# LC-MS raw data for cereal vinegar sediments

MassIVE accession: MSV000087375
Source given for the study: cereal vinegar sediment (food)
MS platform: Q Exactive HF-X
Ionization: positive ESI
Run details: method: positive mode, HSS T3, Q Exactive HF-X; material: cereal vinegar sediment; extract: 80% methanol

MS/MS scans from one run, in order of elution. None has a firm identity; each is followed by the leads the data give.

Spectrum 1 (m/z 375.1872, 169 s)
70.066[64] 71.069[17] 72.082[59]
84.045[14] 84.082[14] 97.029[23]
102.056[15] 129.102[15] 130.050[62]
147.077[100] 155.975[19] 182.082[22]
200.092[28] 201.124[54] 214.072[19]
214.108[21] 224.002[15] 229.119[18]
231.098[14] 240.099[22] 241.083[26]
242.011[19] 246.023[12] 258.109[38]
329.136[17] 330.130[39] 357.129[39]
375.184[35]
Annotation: Tentatively Val-Gln-Glu, CC(C)C(N)C(=O)NC(CCC(N)=O)C(=O)NC(CCC(=O)O)C(=O)O or a related isomer (C15H26N4O7, [M+H]+). Estimated probability 0.50.
Annotated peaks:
- 330.130 = C13H20N3O7+ (loss of C2H7N)
- 329.136 = C14H21N2O7+ (loss of CH6N2)
- 258.109 = C10H16N3O5+ (loss of C5H11NO2)
- 241.083 = C10H13N2O5+ (loss of C5H14N2O2)
- 240.099 = C10H14N3O4+ (loss of C5H13NO3)
- 229.119 = C10H17N2O4+ (loss of C5H10N2O3)
- 214.108 = C10H16NO4+ (loss of C5H11N3O3)
- 214.072 = C9H12NO5+ (loss of C6H15N3O2)
- 201.124 = C9H17N2O3+ (loss of C6H10N2O4)
- 200.092 = C9H14NO4+ (loss of C6H13N3O3)
- 182.082 = C9H12NO3+ (loss of C6H15N3O4)
- 147.077 = C5H11N2O3+
- 130.050 = C5H8NO3+
- 129.102 = C6H13N2O+
- 102.056 = C4H8NO2+
- 97.029 = C5H5O2+
- 84.082 = C5H10N+
- 84.045 = C4H6NO+
- 72.082 = C4H10N+
- 70.066 = C4H8N+

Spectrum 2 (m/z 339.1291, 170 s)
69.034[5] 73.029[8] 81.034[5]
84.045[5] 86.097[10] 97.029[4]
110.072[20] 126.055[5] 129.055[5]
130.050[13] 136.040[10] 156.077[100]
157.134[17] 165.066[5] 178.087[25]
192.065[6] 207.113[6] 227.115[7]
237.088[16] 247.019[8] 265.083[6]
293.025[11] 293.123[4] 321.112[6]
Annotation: Fragments with one fitting formula: 157.134 C8H17N2O+, 156.077 C6H10N3O2+, 130.050 C5H8NO3+, 126.055 C6H8NO2+, 110.072 C5H8N3+, 86.097 C5H12N+, 84.045 C4H6NO+, 73.029 C3H5O2+, 69.034 C4H5O+. Commonly read as 110.072 (histidine immonium), though other structures fit. Candidate ion formulas, none certain: C14H19N4O6+ (score 0.16, explains 87%).

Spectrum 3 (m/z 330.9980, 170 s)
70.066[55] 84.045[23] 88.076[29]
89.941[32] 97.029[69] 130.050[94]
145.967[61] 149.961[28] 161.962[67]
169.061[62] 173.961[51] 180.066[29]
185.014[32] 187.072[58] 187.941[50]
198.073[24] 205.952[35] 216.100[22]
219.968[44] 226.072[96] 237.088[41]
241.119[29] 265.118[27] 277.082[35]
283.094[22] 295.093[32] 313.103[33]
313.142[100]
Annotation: Fragments with one fitting formula: 130.050 C5H8NO3+, 97.029 C5H5O2+, 88.076 C4H10NO+, 84.045 C4H6NO+, 70.066 C4H8N+. Commonly read as 84.045 (glutamate or glutamine fragment), 70.066 (proline immonium), though other structures fit.

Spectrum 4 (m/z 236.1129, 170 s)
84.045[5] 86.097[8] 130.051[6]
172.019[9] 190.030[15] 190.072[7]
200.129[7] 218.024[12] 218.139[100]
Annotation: Best ion formula, uncertain: C9H18NO6+. Some main peaks are unassigned, so the spectrum may be mixed.

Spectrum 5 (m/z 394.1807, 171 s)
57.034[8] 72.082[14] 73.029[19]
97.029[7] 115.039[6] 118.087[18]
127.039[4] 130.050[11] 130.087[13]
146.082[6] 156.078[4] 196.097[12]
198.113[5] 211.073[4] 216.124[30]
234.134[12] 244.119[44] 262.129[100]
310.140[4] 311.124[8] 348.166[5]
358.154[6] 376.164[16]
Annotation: Ion C15H28N3O9+, likely [M+H]+ of C15H27N3O9; structure open. Estimated probability 0.81.
Annotated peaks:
- 311.124 = C14H19N2O6+ (loss of CH9NO3)
- 310.140 = C14H20N3O5+ (loss of CH8O4)
- 262.129 = C11H20NO6+ (loss of C4H8N2O3)
- 244.119 = C11H18NO5+ (loss of C4H10N2O4)
- 234.134 = C10H20NO5+ (loss of C5H8N2O4)
- 216.124 = C10H18NO4+ (loss of C5H10N2O5)
- 211.073 = C9H11N2O4+ (loss of C6H17NO5)
- 198.113 = C10H16NO3+ (loss of C5H12N2O6)
- 196.097 = C10H14NO3+ (loss of C5H14N2O6)
- 156.078 = C6H10N3O2+
- 146.082 = C6H12NO3+
- 130.087 = C6H12NO2+
- 130.050 = C5H8NO3+
- 127.039 = C6H7O3+
- 118.087 = C5H12NO2+
- 115.039 = C5H7O3+
- 97.029 = C5H5O2+
- 73.029 = C3H5O2+
- 72.082 = C4H10N+
- 57.034 = C3H5O+

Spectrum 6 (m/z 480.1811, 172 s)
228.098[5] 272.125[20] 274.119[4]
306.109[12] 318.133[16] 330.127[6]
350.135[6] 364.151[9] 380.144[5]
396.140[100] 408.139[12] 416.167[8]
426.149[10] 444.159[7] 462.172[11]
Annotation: Ion C18H30N3O12+, likely [M+H]+ of C18H29N3O12; structure open. Estimated probability 0.72.
Annotated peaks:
- 408.139 = C15H24N2O11+•
- 396.140 = C14H24N2O11+•
- 364.151 = C17H22N3O6+ (loss of CH8O6)
- 318.133 = C14H22O8+•
- 272.125 = C11H18N3O5+
- 228.098 = C9H14N3O4+

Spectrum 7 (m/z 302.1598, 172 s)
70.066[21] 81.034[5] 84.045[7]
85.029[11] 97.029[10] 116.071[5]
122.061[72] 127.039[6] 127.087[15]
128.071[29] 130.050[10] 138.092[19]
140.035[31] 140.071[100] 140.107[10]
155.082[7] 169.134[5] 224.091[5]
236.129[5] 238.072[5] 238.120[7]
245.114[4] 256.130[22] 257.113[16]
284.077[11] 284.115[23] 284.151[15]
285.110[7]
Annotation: Ion C14H24NO6+, likely [M+H]+ of C14H23NO6; structure open. Estimated probability 0.86.
Annotated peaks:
- 284.151 = C14H22NO5+ (loss of H2O)
- 236.129 = C13H18NO3+ (loss of CH6O3)
- 140.107 = C8H14NO+ (loss of C6H10O5)
- 140.071 = C7H10NO2+ (loss of C7H14O4)
- 140.035 = C6H6NO3+ (loss of C8H18O3)
- 138.092 = C8H12NO+ (loss of C6H12O5)
- 130.050 = C5H8NO3+ (loss of C9H16O3)
- 128.071 = C6H10NO2+ (loss of C8H14O4)
- 127.039 = C6H7O3+ (loss of C8H17NO3)
- 122.061 = C7H8NO+ (loss of C7H16O5)
- 116.071 = C5H10NO2+ (loss of C9H14O4)
- 97.029 = C5H5O2+
- 85.029 = C4H5O2+
- 84.045 = C4H6NO+
- 81.034 = C5H5O+
- 70.066 = C4H8N+

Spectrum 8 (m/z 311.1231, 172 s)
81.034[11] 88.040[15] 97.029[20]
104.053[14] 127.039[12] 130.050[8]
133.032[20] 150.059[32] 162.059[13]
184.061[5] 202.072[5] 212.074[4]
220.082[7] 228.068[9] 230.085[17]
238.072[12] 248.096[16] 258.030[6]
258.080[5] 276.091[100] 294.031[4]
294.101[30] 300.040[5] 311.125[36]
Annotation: Best ion formula, uncertain: C14H19N2O6+. This ion alone may not settle the call. Some main peaks are unassigned, so the spectrum may be mixed.

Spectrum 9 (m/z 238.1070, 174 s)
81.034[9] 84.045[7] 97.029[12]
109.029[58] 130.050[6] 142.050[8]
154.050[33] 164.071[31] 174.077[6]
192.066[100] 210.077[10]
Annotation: Ion C12H16NO4+, likely [M+H]+ of C12H15NO4; structure open. Estimated probability 0.73.
Annotated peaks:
- 210.077 = C10H12NO4+ (loss of C2H4)
- 192.066 = C10H10NO3+ (loss of C2H6O)
- 174.077 = C7H12NO4+ (loss of C5H4)
- 164.071 = C9H10NO2+ (loss of C3H6O2)
- 154.050 = C7H8NO3+ (loss of C5H8O)
- 142.050 = C6H8NO3+ (loss of C6H8O)
- 130.050 = C5H8NO3+ (loss of C7H8O)
- 109.029 = C6H5O2+ (loss of C6H11NO2)
- 97.029 = C5H5O2+ (loss of C7H11NO2)
- 84.045 = C4H6NO+ (loss of C8H10O3)
- 81.034 = C5H5O+ (loss of C7H11NO3)

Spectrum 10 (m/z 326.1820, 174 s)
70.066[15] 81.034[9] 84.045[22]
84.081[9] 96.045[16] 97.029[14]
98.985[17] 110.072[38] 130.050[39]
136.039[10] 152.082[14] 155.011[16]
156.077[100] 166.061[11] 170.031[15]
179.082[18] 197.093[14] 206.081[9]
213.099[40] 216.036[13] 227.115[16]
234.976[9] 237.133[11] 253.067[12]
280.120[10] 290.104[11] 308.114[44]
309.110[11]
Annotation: Fragments with one fitting formula: 166.061 C7H8N3O2+, 156.077 C6H10N3O2+, 152.082 C7H10N3O+, 110.072 C5H8N3+, 97.029 C5H5O2+, 96.045 C5H6NO+, 84.081 C5H10N+, 84.045 C4H6NO+, 81.034 C5H5O+. Commonly read as 110.072 (histidine immonium), 84.045 (glutamate or glutamine fragment), though other structures fit.

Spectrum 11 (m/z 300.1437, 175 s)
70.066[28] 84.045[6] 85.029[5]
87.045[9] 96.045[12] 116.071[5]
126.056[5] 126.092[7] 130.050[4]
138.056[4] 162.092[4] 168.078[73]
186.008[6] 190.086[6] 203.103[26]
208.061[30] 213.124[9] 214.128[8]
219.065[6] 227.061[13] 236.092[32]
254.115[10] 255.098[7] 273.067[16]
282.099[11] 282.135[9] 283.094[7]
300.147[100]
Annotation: Precursor loses H2O to 282.135. Fragments with one fitting formula: 168.078 C7H10N3O2+, 138.056 C7H8NO2+, 130.050 C5H8NO3+, 126.092 C7H12NO+, 126.056 C6H8NO2+, 116.071 C5H10NO2+, 96.045 C5H6NO+, 87.045 C4H7O2+, 85.029 C4H5O2+, 84.045 C4H6NO+, 70.066 C4H8N+. Commonly read as 70.066 (proline immonium), though other structures fit.

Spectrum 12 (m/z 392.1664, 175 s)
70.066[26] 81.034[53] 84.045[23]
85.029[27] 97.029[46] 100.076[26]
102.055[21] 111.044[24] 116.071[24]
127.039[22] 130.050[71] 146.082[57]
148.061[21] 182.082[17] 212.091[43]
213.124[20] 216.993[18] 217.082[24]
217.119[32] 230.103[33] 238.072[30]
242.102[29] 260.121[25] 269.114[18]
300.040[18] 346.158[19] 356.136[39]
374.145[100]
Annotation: Fragments with one fitting formula: 146.082 C6H12NO3+, 130.050 C5H8NO3+, 127.039 C6H7O3+, 116.071 C5H10NO2+, 111.044 C6H7O2+, 102.055 C4H8NO2+, 100.076 C5H10NO+, 97.029 C5H5O2+, 85.029 C4H5O2+, 84.045 C4H6NO+, 81.034 C5H5O+, 70.066 C4H8N+. Commonly read as 84.045 (glutamate or glutamine fragment), 70.066 (proline immonium), though other structures fit.

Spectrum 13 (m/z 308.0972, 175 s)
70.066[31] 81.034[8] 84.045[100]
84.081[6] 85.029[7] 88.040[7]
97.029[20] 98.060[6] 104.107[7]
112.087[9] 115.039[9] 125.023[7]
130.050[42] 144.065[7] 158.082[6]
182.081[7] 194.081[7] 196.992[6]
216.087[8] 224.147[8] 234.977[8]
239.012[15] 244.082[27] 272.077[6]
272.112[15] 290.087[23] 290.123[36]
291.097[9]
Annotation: Ion C11H18NO9+, likely [M+H]+ of C11H17NO9; structure open. Class: Carboxylic acids and derivatives. Estimated probability 0.82.
Annotated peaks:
- 272.077 = C11H14NO7+ (loss of 2 H2O)
- 244.082 = C10H14NO6+ (loss of CH2O2 + H2O)
- 216.087 = C9H14NO5+ (loss of C2H4O4)
- 158.082 = C7H12NO3+ (loss of C4H6O6)
- 144.065 = C6H10NO3+ (loss of C5H8O6)
- 130.050 = C5H8NO3+ (loss of C6H10O6)
- 125.023 = C6H5O3+ (loss of C5H13NO6)
- 115.039 = C5H7O3+ (loss of C6H11NO6)
- 104.107 = C5H14NO+
- 98.060 = C5H8NO+
- 97.029 = C5H5O2+
- 88.040 = C3H6NO2+
- 85.029 = C4H5O2+
- 84.081 = C5H10N+
- 84.045 = C4H6NO+
- 81.034 = C5H5O+
- 70.066 = C4H8N+

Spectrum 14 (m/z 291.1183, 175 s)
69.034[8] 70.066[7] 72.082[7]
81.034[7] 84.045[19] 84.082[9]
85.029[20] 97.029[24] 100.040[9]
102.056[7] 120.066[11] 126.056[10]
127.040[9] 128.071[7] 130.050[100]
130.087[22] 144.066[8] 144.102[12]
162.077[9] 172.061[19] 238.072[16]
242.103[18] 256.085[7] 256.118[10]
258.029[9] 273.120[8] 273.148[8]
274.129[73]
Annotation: Fragments with one fitting formula: 162.077 C6H12NO4+, 144.102 C7H14NO2+, 144.066 C6H10NO3+, 130.087 C6H12NO2+, 130.050 C5H8NO3+, 128.071 C6H10NO2+, 127.040 C6H7O3+, 126.056 C6H8NO2+, 120.066 C4H10NO3+, 102.056 C4H8NO2+, 100.040 C4H6NO2+, 97.029 C5H5O2+, 85.029 C4H5O2+, 84.082 C5H10N+, 84.045 C4H6NO+, 81.034 C5H5O+, 72.082 C4H10N+, 70.066 C4H8N+, 69.034 C4H5O+. Commonly read as 84.045 (glutamate or glutamine fragment), though other structures fit.

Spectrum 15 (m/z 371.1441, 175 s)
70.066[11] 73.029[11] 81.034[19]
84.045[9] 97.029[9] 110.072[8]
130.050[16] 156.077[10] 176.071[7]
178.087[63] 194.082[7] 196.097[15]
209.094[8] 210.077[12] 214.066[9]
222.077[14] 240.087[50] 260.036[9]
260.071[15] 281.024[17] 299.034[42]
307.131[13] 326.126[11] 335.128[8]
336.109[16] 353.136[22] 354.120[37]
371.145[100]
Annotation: Precursor loses NH3 to 354.120, H2O to 353.136, H2O + NH3 to 336.109, CH2O2 + H2O to 307.131. Fragments with one fitting formula: 156.077 C6H10N3O2+, 130.050 C5H8NO3+, 110.072 C5H8N3+, 97.029 C5H5O2+, 84.045 C4H6NO+, 81.034 C5H5O+, 73.029 C3H5O2+, 70.066 C4H8N+. Commonly read as 70.066 (proline immonium), though other structures fit.

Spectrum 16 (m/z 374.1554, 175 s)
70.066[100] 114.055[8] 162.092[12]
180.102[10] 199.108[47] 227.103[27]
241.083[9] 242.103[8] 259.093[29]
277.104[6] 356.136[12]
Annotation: Tentatively Pro-Glu-Glu, O=C(O)CCC(NC(=O)C(CCC(=O)O)NC(=O)C1CCCN1)C(=O)O or a related isomer (C15H23N3O8, [M+H]+). Estimated probability 0.51.
Chance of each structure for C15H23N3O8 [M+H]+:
- Pro-Glu-Glu, O=C(O)CCC(NC(=O)C(CCC(=O)O)NC(=O)C1CCCN1)C(=O)O, p=0.23
- something else, p=0.77
Annotated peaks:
- 277.104 = C10H17N2O7+ (loss of C5H7NO)
- 259.093 = C10H15N2O6+ (loss of C5H9NO2)
- 242.103 = C11H16NO5+ (loss of C4H8N2O3)
- 241.083 = C10H13N2O5+ (loss of C5H11NO3)
- 227.103 = C10H15N2O4+ (loss of C5H9NO4)
- 199.108 = C9H15N2O3+ (loss of C6H9NO5)
- 180.102 = C10H14NO2+ (loss of C5H10N2O6)
- 162.092 = C10H12NO+
- 114.055 = C5H8NO2+
- 70.066 = C4H8N+

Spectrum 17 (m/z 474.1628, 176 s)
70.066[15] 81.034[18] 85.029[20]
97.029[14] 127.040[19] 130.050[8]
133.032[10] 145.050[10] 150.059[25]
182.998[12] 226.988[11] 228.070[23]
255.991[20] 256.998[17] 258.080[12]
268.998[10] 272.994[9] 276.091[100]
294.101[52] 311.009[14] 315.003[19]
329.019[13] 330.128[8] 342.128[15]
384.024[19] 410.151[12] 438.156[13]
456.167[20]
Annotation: Ion C17H32NO12S+, likely [M+H]+ of C17H31NO12S; structure open. Estimated probability 0.83.
Annotated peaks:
- 410.151 = C16H28NO9S+ (loss of CH2O2 + H2O)
- 329.019 = C9H13O11S+ (loss of C8H19NO)
- 315.003 = C8H11O11S+ (loss of C9H21NO)
- 294.101 = C11H20NO6S+ (loss of C6H12O6)
- 276.091 = C11H18NO5S+ (loss of C6H14O7)
- 268.998 = C7H9O9S+
- 258.080 = C11H16NO4S+
- 256.998 = C6H9O9S+
- 228.070 = C10H14NO3S+
- 150.059 = C5H12NO2S+
- 145.050 = C6H9O4+
- 133.032 = C5H9O2S+
- 130.050 = C5H8NO3+
- 127.040 = C6H7O3+
- 97.029 = C5H5O2+
- 85.029 = C4H5O2+
- 81.034 = C5H5O+
- 70.066 = C4H8N+

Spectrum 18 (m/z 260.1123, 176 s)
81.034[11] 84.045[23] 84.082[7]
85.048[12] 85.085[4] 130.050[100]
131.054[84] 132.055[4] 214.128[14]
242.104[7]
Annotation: Ion C11H18NO6+, likely [M+H]+ of C11H17NO6; structure open. Estimated probability 0.72.
Annotated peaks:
- 242.104 = C11H16NO5+ (loss of H2O)
- 130.050 = C5H8NO3+ (loss of C6H10O3)
- 84.082 = C5H10N+ (loss of C6H8O6)
- 84.045 = C4H6NO+ (loss of C7H12O5)
- 81.034 = C5H5O+ (loss of C6H13NO5)

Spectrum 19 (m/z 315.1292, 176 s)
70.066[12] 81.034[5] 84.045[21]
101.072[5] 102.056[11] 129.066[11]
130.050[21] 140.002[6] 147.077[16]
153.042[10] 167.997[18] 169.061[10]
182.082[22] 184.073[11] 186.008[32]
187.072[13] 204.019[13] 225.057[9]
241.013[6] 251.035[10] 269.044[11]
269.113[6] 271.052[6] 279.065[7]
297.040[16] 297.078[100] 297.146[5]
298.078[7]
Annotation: Fragments with one fitting formula: 169.061 C7H9N2O3+, 147.077 C5H11N2O3+, 130.050 C5H8NO3+, 129.066 C5H9N2O2+, 102.056 C4H8NO2+, 101.072 C4H9N2O+, 84.045 C4H6NO+, 81.034 C5H5O+, 70.066 C4H8N+. Commonly read as 84.045 (glutamate or glutamine fragment), though other structures fit.
